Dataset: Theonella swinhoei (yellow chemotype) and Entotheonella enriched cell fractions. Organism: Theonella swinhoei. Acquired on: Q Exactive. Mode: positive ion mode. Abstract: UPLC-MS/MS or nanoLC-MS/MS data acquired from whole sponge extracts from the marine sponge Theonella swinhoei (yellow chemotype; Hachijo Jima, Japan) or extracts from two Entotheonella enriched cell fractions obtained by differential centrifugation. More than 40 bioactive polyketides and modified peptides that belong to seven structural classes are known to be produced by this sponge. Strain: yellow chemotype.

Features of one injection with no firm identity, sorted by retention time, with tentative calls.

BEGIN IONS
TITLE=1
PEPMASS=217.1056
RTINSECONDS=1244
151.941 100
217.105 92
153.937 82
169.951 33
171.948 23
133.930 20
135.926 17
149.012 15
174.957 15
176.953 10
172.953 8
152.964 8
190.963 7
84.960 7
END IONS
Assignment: Likely inorganic or metal-containing ion. This scan alone may not settle the call. Confidence 0.73.

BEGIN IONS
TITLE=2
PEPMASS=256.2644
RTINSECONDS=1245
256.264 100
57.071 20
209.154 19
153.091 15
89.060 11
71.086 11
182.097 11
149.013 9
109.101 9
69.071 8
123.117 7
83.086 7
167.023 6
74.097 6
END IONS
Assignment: Tentative composition C16H34NO+. The call may need more than this one scan.

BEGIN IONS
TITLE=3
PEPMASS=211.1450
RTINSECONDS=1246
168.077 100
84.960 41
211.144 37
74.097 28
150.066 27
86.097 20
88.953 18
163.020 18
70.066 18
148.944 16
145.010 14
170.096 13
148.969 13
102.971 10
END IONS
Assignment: C11H19N2O2+; most likely C11H18N2O2 as [M+H]+. No structure assigned. Much of the strong signal is not assigned to this ion.

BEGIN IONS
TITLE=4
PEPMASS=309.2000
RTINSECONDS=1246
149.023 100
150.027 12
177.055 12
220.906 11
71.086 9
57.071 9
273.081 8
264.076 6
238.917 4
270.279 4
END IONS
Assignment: Low-mass fragments fit 71.086 C5H11+, 57.071 C4H9+.

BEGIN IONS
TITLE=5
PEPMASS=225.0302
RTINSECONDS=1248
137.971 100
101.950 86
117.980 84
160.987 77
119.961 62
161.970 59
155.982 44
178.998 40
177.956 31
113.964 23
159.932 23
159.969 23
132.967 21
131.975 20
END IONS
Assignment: Likely inorganic or metal-containing ion. Confidence 0.80.

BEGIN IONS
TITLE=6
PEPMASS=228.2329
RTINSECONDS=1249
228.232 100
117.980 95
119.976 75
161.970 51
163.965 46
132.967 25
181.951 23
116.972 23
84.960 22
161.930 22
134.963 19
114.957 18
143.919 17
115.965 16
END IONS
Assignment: Tentative composition C14H30NO+. The call may need more than this one scan. Much of the strong signal is not assigned to this ion.

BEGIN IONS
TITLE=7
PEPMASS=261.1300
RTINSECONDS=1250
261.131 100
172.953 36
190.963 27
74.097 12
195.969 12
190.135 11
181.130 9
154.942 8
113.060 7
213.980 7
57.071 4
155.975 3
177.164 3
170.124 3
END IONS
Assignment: Low-mass fragments fit 57.071 C4H9+.

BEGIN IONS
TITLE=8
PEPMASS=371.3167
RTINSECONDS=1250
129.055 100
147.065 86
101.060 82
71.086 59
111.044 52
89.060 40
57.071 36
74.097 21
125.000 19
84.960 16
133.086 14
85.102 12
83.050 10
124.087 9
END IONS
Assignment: Likely Di(2-ethylhexyl) adipate, CCCCC(CC)COC(=O)CCCCC(=O)OCC(CC)CCCC (C22H42O4, [M+H]+). Likely class: Fatty Acyls. Confidence 0.85.
Fragment ions: m/z 147.065 C6H11O4+; m/z 129.055 C6H9O3+; m/z 111.044 C6H7O2+; m/z 101.060 C5H9O2+; m/z 85.102 C6H13+; m/z 83.050 C5H7O+; m/z 71.086 C5H11+; m/z 57.071 C4H9+ from *CCCC
Ranked candidates for C22H42O4 [M+H]+: Di(2-ethylhexyl) adipate, CCCCC(CC)COC(=O)CCCCC(=O)OCC(CC)CCCC: 0.85; something else: 0.15

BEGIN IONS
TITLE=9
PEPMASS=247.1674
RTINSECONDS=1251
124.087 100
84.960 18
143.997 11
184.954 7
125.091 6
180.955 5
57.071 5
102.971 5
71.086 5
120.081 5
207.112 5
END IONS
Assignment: Tentative composition C12H19N6+. The call may need more than this one scan. Confidence 0.52.
Fragment ions: m/z 124.087 C6H10N3+ (C6H9N3 lost); m/z 120.081 C8H10N+ (C4H9N5 lost); m/z 71.086 C5H11+ (C7H8N6 lost); m/z 57.071 C4H9+ (C8H10N6 lost)

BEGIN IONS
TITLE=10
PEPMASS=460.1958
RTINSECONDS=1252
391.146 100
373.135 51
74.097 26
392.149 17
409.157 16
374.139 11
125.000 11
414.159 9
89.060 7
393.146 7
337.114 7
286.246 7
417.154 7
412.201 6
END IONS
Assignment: Low-mass fragments fit 89.060 C4H9O2+, 74.097 C4H12N+.

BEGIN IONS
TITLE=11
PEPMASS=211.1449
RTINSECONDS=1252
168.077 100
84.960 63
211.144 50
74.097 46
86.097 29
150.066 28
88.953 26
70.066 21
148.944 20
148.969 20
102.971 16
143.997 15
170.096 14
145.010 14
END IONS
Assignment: C11H19N2O2+; most likely C11H18N2O2 as [M+H]+. No structure assigned. Much of the strong signal is not assigned to this ion.

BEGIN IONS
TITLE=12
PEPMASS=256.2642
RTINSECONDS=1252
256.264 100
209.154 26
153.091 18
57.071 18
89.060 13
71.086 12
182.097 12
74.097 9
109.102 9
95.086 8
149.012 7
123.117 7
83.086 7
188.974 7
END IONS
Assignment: Tentative composition C16H34NO+. The call may need more than this one scan.

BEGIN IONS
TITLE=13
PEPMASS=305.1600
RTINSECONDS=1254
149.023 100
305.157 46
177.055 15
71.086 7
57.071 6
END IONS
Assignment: Tentative composition C14H25O7+. Confidence 0.51.
Fragment ions: m/z 149.023 C8H5O3+ (C6H20O4 lost); m/z 71.086 C5H11+; m/z 57.071 C4H9+

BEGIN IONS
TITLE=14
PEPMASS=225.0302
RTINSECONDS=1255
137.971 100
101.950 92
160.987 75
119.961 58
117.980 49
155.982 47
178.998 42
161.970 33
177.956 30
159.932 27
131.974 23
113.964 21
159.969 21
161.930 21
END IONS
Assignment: Likely inorganic or metal-containing ion. Confidence 0.80.

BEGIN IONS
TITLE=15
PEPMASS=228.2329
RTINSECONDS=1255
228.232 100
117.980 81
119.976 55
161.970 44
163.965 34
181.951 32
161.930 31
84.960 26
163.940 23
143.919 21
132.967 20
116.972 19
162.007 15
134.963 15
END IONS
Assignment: Tentative composition C14H30NO+. The call may need more than this one scan. Much of the strong signal is not assigned to this ion.

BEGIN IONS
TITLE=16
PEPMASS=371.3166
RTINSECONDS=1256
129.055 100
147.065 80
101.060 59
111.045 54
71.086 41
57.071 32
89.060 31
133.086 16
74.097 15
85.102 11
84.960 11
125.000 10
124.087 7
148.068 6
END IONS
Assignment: Likely Di(2-ethylhexyl) adipate, CCCCC(CC)COC(=O)CCCCC(=O)OCC(CC)CCCC (C22H42O4, [M+H]+). Likely class: Fatty Acyls. Confidence 0.86.
Fragment ions: m/z 147.065 C6H11O4+; m/z 129.055 C6H9O3+; m/z 111.045 C6H7O2+; m/z 101.060 C5H9O2+; m/z 85.102 C6H13+; m/z 71.086 C5H11+; m/z 57.071 C4H9+ from *CCCC
Ranked candidates for C22H42O4 [M+H]+: Di(2-ethylhexyl) adipate, CCCCC(CC)COC(=O)CCCCC(=O)OCC(CC)CCCC: 0.86; something else: 0.14

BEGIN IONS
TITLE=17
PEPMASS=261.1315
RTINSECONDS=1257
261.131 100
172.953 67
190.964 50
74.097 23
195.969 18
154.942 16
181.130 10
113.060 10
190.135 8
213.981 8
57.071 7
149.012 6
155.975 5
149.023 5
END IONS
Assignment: Low-mass fragments fit 74.097 C4H12N+, 57.071 C4H9+.

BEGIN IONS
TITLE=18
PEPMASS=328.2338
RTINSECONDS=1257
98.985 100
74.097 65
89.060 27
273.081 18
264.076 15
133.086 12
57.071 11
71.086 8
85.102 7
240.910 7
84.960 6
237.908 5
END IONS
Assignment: Tentative composition C14H34NO7+. Much of the strong signal is not assigned to this ion.

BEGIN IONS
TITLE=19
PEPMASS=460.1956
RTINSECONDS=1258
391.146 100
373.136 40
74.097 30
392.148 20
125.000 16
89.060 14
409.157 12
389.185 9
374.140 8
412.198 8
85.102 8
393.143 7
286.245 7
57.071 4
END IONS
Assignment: Low-mass fragments fit 89.060 C4H9O2+, 85.102 C6H13+, 74.097 C4H12N+.

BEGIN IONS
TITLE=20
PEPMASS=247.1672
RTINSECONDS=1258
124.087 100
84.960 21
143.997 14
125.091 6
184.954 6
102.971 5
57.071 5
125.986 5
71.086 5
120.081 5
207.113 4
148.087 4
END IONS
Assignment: Tentative composition C12H19N6+. The call may need more than this one scan. Confidence 0.62.
Fragment ions: m/z 148.087 C8H10N3+ (C4H9N3 lost); m/z 124.087 C6H10N3+ (C6H9N3 lost); m/z 120.081 C8H10N+ (C4H9N5 lost); m/z 71.086 C5H11+ (C7H8N6 lost); m/z 57.071 C4H9+ (C8H10N6 lost)

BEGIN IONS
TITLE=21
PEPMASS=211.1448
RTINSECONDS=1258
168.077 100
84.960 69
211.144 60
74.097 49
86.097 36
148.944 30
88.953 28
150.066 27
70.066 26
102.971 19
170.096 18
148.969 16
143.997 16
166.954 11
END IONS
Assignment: C11H19N2O2+; most likely C11H18N2O2 as [M+H]+. No structure assigned. Much of the strong signal is not assigned to this ion.

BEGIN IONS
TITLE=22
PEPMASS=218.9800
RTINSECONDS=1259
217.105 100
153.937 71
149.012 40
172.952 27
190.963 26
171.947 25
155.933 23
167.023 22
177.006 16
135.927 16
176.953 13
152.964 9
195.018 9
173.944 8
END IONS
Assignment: Unknown.

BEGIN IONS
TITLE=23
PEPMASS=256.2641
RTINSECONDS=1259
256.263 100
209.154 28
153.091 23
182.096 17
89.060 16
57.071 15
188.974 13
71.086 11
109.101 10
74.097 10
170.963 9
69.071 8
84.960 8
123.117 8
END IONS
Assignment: Tentative composition C16H34NO+. The call may need more than this one scan.

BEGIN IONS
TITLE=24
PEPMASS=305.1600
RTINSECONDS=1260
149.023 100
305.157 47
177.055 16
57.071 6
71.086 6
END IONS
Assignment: Tentative composition C14H25O7+. Confidence 0.51.
Fragment ions: m/z 149.023 C8H5O3+ (C6H20O4 lost); m/z 71.086 C5H11+; m/z 57.071 C4H9+

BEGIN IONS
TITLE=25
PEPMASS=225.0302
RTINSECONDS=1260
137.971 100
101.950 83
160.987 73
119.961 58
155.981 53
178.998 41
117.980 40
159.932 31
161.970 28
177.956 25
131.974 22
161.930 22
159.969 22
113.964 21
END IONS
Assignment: Likely inorganic or metal-containing ion. Confidence 0.80.

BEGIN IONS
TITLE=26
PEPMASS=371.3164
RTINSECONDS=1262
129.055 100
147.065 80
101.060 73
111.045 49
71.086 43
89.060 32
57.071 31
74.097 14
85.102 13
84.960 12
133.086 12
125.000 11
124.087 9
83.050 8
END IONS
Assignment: Likely Di(2-ethylhexyl) adipate, CCCCC(CC)COC(=O)CCCCC(=O)OCC(CC)CCCC (C22H42O4, [M+H]+). Likely class: Fatty Acyls. Confidence 0.86.
Fragment ions: m/z 147.065 C6H11O4+; m/z 129.055 C6H9O3+; m/z 111.045 C6H7O2+; m/z 101.060 C5H9O2+; m/z 85.102 C6H13+; m/z 83.050 C5H7O+; m/z 71.086 C5H11+; m/z 57.071 C4H9+ from *CCCC
Ranked candidates for C22H42O4 [M+H]+: Di(2-ethylhexyl) adipate, CCCCC(CC)COC(=O)CCCCC(=O)OCC(CC)CCCC: 0.86; something else: 0.14

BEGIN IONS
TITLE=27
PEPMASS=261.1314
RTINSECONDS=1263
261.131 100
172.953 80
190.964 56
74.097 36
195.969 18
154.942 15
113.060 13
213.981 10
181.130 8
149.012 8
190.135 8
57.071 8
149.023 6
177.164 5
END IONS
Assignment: Low-mass fragments fit 74.097 C4H12N+, 57.071 C4H9+.

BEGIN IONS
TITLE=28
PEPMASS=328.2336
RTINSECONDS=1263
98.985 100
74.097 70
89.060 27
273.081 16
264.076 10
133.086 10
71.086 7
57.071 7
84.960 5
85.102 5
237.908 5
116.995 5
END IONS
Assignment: Tentative composition C14H34NO7+. Much of the strong signal is not assigned to this ion.

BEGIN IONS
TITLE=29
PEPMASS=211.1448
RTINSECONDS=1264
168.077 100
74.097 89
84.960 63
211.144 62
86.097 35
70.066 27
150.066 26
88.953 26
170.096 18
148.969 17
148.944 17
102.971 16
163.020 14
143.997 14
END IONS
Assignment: C11H19N2O2+; most likely C11H18N2O2 as [M+H]+. No structure assigned. Much of the strong signal is not assigned to this ion.
